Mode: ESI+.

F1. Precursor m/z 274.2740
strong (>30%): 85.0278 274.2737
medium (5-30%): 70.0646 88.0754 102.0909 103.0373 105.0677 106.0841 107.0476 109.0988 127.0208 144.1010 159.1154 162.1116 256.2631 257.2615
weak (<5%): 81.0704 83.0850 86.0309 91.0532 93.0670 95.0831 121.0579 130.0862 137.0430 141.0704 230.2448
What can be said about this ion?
Composition C16H36NO2+; not identified further. Eluted at 5.2 min.

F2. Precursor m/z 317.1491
strong (>30%): 229.1323 [C14H17N2O+ (C3H4O3 lost)] 257.1286
medium (5-30%): 134.0564 199.0856 [C12H11N2O+] 201.1002 [C12H13N2O+] 201.1397 202.1220 [C13H16NO+] 212.2021 213.1004 [C13H13N2O+] 214.1101 230.1366 243.1464 255.1114 [C15H15N2O2+ (C2H6O2 lost)] 258.1304 271.1435 [C16H19N2O2+ (CH2O2 lost)] 289.1551 299.1401 301.1582
weak (<5%): 145.0749 152.0688 [C8H10NO2+] 174.0922 200.0975 202.1422 215.1170 [C13H15N2O+] 227.1192 255.1496 261.1632 273.1574
What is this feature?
Tentative composition C17H21N2O4+. This spectrum alone may not be enough to confirm it. Eluted at 4.5 min.

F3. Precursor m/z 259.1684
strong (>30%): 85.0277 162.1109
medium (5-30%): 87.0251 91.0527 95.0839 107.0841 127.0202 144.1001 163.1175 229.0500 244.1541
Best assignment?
Low-mass fragments fit 107.0841 C8H11+, 85.0277 C4H5O2+. Eluted at 5.0 min.

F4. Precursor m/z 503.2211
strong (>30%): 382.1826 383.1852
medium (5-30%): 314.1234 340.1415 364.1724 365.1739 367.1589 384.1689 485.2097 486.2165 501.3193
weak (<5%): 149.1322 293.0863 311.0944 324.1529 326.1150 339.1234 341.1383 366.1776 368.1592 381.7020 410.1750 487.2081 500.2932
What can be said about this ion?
Candidate ion formulas, none certain: C26H35N2O6S+ (score 0.55, explains 95%). Assuming C26H35N2O6S+: assigned ions: 485.2097 C26H33N2O5S+, 382.1826 C23H28NO2S+. Losses from the precursor: H2O to 485.2097. Eluted at 6.2 min.

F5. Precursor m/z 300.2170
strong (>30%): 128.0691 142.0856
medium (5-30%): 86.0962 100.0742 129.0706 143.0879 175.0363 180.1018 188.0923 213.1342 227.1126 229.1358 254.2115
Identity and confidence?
Candidate ion formulas, none certain: C16H30NO4+ (score 0.79, explains 42%). Top candidate: [M+H]+ of C16H29NO4. Assuming C16H30NO4+: peaks explained: 142.0856 C7H12NO2+, 128.0691 C6H10NO2+, 100.0742 C5H10NO+, 86.0962 C5H12N+. Losses from the precursor: CH2O2 to 254.2115. Eluted at 4.5 min.

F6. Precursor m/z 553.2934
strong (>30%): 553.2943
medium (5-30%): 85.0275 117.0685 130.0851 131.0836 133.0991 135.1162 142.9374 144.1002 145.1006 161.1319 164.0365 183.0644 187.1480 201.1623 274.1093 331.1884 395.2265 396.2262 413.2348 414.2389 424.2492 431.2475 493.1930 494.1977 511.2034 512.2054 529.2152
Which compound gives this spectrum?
Losses from the precursor: C5H7NO3 to 424.2492. Low-mass fragments fit 161.1319 C12H17+, 145.1006 C11H13+, 135.1162 C10H15+, 117.0685 C9H9+, 85.0275 C4H5O2+. Eluted at 4.9 min.

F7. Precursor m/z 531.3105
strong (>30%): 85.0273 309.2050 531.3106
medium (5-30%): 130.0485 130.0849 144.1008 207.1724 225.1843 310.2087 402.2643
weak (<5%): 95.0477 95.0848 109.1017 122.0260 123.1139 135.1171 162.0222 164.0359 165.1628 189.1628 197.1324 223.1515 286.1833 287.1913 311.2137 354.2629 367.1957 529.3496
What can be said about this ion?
Losses from the precursor: C5H7NO3 to 402.2643. Low-mass fragments fit 165.1628 C12H21+, 130.0485 C5H8NO3+, 85.0273 C4H5O2+. Eluted at 5.1 min.

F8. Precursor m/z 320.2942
strong (>30%): 320.2940 [C21H38NO+ precursor]
medium (5-30%): 80.0482 [C5H6N+]
weak (<5%): 145.1004 [C11H13+]
Identity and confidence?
Likely formula C21H38NO ([M]+, ion C21H38NO+). Class: Pyridines and derivatives. A better scan would help confirm this. Eluted at 5.2 min.
Ranked candidates for C21H38NO [M]+: 15% 16-pyridin-1-ium-1-ylhexadecan-1-ol, OCCCCCCCCCCCCCCCC[n+]1ccccc1 | 85% none of these

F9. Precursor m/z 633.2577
strong (>30%): 299.1385 [C17H19N2O3+] 633.2565 [C33H37N4O9+ precursor]
medium (5-30%): 205.0960 [C11H13N2O2+] 255.1125 [C15H15N2O2+] 286.1316 [C19H16N3+] 287.1375 [C16H19N2O3+] 300.1402 301.1191 301.1531 [C17H21N2O3+] 317.1136 327.1333 [C18H19N2O4+] 343.1622 [C19H23N2O4+] 399.1573 [C26H23O4+] 411.1566 [C27H23O4+] 427.1501 429.1651
weak (<5%): 136.0778 190.0857 283.1092 288.1465 [C19H18N3+] 326.1224 328.1388 333.1430 344.1696 383.1609 428.1520 430.1669 590.1558
Identity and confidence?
Tentative composition C33H37N4O9+. Eluted at 5.2 min.

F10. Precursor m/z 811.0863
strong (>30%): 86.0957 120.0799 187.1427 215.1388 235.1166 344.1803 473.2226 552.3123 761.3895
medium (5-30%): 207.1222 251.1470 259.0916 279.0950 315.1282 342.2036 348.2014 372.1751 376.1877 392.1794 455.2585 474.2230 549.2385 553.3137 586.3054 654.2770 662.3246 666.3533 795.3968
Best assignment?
Low-mass fragments fit 120.0799 C8H10N+, 86.0957 C5H12N+. Eluted at 5.0 min.

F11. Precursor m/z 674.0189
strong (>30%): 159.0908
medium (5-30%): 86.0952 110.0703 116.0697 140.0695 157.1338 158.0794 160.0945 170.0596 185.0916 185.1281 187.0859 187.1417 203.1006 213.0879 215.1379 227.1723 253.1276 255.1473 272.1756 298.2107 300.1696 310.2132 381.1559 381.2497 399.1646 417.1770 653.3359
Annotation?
Low-mass fragments fit 159.0908 C10H11N2+, 116.0697 C5H10NO2+, 110.0703 C5H8N3+, 86.0952 C5H12N+. Eluted at 4.8 min.

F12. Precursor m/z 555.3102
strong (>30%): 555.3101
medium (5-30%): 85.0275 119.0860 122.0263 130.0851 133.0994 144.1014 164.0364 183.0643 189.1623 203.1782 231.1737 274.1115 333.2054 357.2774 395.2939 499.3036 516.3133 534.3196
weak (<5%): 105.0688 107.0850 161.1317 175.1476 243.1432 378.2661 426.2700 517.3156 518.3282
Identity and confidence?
Low-mass fragments fit 161.1317 C12H17+, 144.1014 C7H14NO2+, 107.0850 C8H11+, 105.0688 C8H9+, 85.0275 C4H5O2+. Eluted at 5.2 min.

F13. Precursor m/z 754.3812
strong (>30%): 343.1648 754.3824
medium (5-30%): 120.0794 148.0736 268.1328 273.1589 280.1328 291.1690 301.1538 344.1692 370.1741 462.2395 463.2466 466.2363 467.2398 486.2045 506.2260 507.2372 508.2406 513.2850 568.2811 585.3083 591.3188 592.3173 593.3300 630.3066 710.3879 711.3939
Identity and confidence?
Losses from the precursor: CO2 to 710.3879. Low-mass fragments fit 120.0794 C8H10N+. Eluted at 4.7 min.

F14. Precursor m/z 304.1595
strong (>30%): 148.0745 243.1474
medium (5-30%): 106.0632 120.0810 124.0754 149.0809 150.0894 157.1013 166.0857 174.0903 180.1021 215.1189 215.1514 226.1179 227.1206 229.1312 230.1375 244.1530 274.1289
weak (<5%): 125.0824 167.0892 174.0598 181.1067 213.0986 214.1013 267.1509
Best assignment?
No annotation. Eluted at 4.7 min.

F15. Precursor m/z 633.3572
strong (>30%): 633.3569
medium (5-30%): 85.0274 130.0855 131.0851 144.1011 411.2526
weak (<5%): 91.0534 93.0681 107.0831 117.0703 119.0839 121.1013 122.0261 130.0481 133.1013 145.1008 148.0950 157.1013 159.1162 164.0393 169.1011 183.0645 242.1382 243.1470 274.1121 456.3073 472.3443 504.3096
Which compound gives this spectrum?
Low-mass fragments fit 159.1162 C12H15+, 145.1008 C11H13+, 144.1011 C7H14NO2+, 131.0851 C10H11+, 130.0855 C6H12NO2+, 91.0534 C7H7+, 85.0274 C4H5O2+. Eluted at 5.8 min.

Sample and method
Source: Homo sapiens
MS platform: maXis
Preparation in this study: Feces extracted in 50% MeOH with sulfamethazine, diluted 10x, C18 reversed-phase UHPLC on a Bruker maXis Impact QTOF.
Extract: 50% methanol
Method: C18 RP-UHPLC, Bruker maXis Impact
Treatment: no buffer
Material: feces
Clinical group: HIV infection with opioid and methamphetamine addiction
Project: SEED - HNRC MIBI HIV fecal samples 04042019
